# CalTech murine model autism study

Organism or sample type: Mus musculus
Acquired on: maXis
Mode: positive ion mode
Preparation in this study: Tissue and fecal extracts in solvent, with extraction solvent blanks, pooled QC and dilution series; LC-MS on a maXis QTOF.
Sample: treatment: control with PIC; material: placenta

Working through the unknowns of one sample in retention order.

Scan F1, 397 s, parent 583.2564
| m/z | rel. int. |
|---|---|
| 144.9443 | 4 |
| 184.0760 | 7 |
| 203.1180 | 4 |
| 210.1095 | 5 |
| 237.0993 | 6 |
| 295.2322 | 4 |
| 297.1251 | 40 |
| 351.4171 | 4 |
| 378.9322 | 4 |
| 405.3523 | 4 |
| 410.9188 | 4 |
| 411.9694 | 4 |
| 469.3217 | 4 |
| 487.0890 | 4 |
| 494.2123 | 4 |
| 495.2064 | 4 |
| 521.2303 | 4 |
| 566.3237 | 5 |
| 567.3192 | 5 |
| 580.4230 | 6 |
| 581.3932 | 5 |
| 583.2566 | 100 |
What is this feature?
Ion C33H35N4O6+, likely [M+H]+ of C33H34N4O6; structure open.
Annotated peaks: 583.2566 precursor; 521.2303 C32H31N3O4+•; 297.1251 C17H17N2O3+; 237.0993 C10H13N4O3+; 210.1095 C6H16N3O5+; 203.1180 C12H15N2O+; 184.0760 C12H10NO+

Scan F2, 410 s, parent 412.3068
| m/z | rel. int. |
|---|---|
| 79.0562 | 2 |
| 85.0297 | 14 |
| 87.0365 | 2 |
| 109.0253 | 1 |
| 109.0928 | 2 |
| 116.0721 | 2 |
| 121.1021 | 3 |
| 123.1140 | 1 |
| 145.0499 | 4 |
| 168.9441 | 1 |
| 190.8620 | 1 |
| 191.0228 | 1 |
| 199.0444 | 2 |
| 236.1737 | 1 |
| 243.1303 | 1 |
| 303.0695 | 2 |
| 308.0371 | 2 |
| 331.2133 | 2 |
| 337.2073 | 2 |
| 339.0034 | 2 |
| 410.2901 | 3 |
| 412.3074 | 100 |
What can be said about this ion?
Best ion formula, uncertain: C23H42NO5+.

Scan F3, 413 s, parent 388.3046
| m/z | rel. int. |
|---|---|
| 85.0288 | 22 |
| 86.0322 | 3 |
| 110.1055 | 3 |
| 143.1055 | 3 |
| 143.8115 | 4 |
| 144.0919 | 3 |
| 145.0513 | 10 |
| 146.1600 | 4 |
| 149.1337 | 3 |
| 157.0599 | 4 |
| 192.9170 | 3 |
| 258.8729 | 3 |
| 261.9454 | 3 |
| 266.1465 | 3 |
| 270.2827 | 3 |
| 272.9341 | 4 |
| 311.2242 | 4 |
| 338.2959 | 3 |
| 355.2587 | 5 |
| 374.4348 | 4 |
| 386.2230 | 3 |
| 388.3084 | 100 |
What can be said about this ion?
Best ion formula, uncertain: C21H42NO5+. A better scan would help confirm this.

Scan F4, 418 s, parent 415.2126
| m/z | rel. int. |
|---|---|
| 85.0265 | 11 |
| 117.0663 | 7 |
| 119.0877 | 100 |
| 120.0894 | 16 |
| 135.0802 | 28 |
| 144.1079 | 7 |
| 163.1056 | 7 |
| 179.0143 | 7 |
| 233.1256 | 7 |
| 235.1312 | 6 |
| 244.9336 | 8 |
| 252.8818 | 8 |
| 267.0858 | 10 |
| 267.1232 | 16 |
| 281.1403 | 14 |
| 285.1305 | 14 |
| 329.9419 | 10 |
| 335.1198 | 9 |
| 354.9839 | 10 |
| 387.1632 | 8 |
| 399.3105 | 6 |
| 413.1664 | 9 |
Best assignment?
Composition C24H31O6+; not identified further. Much of the strong signal is not assigned to this ion.

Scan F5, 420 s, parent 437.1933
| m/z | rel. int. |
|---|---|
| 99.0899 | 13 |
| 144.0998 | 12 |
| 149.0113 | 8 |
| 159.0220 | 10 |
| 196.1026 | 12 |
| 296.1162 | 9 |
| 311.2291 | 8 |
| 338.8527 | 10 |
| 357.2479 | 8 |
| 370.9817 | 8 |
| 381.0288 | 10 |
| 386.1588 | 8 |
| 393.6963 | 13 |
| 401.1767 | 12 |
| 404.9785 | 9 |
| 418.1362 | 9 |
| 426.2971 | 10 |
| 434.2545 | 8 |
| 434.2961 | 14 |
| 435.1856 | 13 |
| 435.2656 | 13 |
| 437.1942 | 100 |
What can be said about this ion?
Composition C24H30NaO6+; not identified further. Another ion of the same compound would help confirm this.

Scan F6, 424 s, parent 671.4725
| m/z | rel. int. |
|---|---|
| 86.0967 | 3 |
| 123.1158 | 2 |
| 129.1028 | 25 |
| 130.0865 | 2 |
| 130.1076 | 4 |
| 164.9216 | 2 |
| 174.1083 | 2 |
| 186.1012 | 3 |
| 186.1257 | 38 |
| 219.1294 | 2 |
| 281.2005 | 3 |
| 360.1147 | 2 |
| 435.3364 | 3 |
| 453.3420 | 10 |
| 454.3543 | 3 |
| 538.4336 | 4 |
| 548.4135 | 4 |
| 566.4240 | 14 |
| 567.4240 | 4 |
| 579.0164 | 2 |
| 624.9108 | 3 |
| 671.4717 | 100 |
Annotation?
Ion C33H63N6O8+, likely [M+H]+ of C33H62N6O8; structure open.
Annotated peaks: 671.4717 precursor; 567.4240 C29H55N6O5+; 454.3543 C26H48NO5+; 130.0865 C6H12NO2+; 129.1028 C6H13N2O+; 86.0967 C5H12N+

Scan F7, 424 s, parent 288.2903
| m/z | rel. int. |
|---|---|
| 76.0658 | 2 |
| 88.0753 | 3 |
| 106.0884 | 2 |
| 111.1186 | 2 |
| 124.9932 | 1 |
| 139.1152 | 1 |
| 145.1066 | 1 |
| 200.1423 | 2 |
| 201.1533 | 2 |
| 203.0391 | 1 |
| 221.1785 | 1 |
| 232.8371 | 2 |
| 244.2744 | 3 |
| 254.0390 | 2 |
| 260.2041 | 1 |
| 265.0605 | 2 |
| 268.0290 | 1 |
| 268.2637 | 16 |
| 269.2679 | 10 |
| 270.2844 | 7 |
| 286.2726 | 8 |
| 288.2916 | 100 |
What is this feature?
Composition C17H38NO2+; not identified further.

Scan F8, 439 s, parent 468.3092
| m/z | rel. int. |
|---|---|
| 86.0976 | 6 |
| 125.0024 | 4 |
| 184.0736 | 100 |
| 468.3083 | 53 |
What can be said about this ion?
Composition C22H47NO7P+; not identified further. Likely class: Glycerophospholipids. A better scan would help confirm this.
Annotated peaks: 468.3083 precursor; 184.0736 C5H15NO4P+; 86.0976 C5H12N+

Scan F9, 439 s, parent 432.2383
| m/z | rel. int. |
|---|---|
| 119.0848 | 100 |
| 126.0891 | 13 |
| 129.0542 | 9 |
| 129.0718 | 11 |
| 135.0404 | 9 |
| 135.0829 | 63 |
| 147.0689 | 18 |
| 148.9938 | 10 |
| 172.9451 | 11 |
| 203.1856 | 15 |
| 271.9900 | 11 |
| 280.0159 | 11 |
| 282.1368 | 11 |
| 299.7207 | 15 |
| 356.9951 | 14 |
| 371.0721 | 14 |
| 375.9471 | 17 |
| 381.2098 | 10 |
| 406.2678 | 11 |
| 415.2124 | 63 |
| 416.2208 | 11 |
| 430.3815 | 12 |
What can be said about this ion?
Best ion formula, uncertain: C24H34NO6+. Much of the strong signal is not assigned to this ion.

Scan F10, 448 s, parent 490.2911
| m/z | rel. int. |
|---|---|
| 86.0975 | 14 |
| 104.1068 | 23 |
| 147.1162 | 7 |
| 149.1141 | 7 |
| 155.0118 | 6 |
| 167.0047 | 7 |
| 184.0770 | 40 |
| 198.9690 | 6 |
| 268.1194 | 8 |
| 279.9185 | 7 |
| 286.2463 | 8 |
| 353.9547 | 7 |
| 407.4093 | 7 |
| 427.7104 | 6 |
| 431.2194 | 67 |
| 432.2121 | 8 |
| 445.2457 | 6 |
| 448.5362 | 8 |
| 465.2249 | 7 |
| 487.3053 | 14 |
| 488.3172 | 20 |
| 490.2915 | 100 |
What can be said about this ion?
Likely the lipid LPC 14:0 (C22H46NO7P, [M+Na]+).
Annotated peaks: 490.2915 precursor; 432.2121 C18H36NNaO7P+ (loss of C4H10); 431.2194 C19H37NaO7P+ (loss of C3H9N); 184.0770 C12H10NO+; 104.1068 C5H14NO+; 86.0975 C5H12N+

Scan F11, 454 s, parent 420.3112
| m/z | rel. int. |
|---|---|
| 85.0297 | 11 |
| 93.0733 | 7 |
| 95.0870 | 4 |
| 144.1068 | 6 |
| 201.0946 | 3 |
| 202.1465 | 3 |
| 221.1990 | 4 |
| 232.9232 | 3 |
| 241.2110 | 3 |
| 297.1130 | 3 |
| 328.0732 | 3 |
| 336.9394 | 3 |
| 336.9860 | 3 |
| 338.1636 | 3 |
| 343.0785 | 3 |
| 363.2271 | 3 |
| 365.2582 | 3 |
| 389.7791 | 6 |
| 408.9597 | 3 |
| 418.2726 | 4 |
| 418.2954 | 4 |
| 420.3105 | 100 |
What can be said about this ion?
Best ion formula, uncertain: C25H42NO4+.

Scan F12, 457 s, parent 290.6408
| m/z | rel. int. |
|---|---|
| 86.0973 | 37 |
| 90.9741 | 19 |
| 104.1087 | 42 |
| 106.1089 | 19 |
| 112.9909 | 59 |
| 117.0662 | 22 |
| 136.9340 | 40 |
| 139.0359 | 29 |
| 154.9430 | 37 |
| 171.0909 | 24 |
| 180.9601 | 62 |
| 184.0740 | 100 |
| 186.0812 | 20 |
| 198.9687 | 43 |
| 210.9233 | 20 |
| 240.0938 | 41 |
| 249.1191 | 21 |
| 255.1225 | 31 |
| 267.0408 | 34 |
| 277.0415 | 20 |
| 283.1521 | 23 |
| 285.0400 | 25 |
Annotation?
Small ions: 86.0973 C5H12N+. Formula: undetermined. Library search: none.

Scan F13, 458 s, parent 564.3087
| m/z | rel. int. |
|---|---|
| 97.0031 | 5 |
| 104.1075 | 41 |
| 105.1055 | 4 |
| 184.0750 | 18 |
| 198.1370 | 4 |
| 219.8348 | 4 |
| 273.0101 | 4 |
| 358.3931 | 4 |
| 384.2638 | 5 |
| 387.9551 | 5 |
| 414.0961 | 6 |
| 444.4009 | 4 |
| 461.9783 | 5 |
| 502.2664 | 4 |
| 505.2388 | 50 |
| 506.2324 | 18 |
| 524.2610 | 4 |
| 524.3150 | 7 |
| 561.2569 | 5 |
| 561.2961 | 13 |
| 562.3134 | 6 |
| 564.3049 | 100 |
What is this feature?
Composition C28H48NNaO7P+; not identified further. Another ion of the same compound would help confirm this.

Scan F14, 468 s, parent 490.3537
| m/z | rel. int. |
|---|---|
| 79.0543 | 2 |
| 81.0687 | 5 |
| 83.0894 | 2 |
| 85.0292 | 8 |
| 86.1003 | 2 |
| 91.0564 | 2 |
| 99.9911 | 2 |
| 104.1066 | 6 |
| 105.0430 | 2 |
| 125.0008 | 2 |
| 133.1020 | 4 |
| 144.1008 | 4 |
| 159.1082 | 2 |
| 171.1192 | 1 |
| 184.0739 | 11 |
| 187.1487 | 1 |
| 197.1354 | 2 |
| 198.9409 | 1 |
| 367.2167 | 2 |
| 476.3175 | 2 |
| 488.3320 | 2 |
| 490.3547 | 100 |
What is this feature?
Small ions: 133.1020 C10H13+, 104.1066 C5H14NO+, 85.0292 C4H5O2+, 79.0543 C6H7+. Commonly read as 104.1066 (choline), though other structures fit. Formula: undetermined. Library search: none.

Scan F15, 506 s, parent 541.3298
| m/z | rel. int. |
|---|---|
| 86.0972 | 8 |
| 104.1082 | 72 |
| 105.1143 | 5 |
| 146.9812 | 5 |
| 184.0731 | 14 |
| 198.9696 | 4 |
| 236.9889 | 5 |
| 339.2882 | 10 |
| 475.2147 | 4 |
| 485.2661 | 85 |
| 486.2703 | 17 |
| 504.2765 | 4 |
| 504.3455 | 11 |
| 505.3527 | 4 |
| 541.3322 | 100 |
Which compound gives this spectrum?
Mass differences fit C4H8 to 485.2661. Small ions: 86.0972 C5H12N+. Formula: undetermined. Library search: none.

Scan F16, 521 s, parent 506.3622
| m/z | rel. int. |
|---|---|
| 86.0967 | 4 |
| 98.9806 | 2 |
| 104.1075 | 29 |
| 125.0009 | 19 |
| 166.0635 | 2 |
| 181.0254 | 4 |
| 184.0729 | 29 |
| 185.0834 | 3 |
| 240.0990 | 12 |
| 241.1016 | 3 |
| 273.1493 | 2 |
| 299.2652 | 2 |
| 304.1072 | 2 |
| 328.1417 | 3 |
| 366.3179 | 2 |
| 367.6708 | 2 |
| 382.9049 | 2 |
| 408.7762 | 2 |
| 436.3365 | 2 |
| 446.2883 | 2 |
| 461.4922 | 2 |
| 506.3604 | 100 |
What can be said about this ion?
Likely the lipid LPC O-18:2 (C26H52NO6P, [M+H]+).
Annotated peaks: 506.3604 precursor; 273.1493 C17H21O3+; 184.0729 C5H15NO4P+; 166.0635 C5H13NO3P+; 125.0009 C2H6O4P+; 104.1075 C5H14NO+; 86.0967 C5H12N+

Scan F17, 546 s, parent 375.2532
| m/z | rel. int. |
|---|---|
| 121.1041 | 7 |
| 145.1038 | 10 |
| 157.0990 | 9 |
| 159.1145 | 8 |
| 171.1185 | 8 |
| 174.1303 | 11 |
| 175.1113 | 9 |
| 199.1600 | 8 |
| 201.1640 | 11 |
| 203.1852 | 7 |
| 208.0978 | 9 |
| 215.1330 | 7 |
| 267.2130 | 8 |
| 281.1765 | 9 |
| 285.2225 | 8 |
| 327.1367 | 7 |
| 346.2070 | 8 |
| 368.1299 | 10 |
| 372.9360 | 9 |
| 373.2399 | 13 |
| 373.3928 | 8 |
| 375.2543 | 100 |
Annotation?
Composition C23H35O4+; not identified further.

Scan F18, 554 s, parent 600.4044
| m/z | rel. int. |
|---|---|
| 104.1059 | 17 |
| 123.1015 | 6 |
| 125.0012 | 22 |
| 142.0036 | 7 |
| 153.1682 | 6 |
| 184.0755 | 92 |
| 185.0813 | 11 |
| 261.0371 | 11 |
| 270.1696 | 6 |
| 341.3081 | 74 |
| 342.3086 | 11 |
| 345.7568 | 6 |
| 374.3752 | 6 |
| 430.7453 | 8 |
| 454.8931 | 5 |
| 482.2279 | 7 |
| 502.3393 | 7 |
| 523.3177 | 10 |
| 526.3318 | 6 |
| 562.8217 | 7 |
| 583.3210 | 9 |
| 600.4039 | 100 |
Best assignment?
Ion C32H59NO7P+, likely [M+H]+ of C32H58NO7P; structure open. Likely class: Glycerophospholipids.
Annotated peaks: 600.4039 precursor; 526.3318 C28H49NO6P+ (loss of C4H10O); 523.3177 C29H48O6P+ (loss of C3H11NO); 341.3081 C24H39N+•; 270.1696 C14H24NO4+; 184.0755 C12H10NO+

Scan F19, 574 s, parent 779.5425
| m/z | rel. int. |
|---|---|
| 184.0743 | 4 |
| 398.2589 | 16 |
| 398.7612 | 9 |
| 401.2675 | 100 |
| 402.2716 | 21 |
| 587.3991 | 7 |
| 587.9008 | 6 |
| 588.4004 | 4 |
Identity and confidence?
Best ion formula, uncertain: C46H76NaO8+. A better scan would help confirm this.
Annotated peaks: 401.2675 C23H38NaO4+

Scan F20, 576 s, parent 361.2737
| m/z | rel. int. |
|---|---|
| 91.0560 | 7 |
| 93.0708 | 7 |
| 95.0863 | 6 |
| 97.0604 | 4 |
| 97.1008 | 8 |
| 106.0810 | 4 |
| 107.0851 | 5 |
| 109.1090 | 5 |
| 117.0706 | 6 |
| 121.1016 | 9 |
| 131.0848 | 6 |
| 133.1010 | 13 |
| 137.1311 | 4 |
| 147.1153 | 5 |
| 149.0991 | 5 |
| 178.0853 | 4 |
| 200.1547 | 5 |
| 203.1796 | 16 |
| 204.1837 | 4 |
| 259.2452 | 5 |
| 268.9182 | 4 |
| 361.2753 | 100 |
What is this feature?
Composition C23H37O3+; not identified further.

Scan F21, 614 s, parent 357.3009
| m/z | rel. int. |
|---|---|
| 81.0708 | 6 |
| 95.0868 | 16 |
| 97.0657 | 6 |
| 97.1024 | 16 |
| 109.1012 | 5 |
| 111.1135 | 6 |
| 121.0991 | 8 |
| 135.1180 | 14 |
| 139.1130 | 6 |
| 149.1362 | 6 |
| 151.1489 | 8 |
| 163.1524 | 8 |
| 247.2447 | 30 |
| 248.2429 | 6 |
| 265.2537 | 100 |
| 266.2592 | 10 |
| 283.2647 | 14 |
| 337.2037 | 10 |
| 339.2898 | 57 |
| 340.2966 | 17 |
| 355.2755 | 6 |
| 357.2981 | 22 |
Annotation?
Composition C21H41O4+; not identified further. A better scan would help confirm this.
Annotated peaks: 357.2981 precursor; 339.2898 C21H39O3+ (loss of H2O); 283.2647 C18H35O2+ (loss of C3H6O2); 265.2537 C18H33O+ (loss of C3H8O3); 151.1489 C11H19+; 139.1130 C9H15O+; 135.1180 C10H15+; 109.1012 C8H13+; 97.1024 C7H13+; 97.0657 C6H9O+; 81.0708 C6H9+

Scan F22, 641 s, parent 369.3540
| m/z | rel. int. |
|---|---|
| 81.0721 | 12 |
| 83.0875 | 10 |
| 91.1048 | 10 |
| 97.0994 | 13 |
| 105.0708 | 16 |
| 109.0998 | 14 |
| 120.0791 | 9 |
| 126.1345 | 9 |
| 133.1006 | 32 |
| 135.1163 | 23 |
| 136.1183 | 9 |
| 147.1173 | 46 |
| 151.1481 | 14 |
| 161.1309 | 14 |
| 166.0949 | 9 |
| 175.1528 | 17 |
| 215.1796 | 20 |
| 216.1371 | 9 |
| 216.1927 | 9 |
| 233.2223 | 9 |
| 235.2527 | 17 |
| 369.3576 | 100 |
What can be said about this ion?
Small ions: 151.1481 C11H19+, 147.1173 C11H15+, 105.0708 C8H9+. Formula: undetermined. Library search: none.
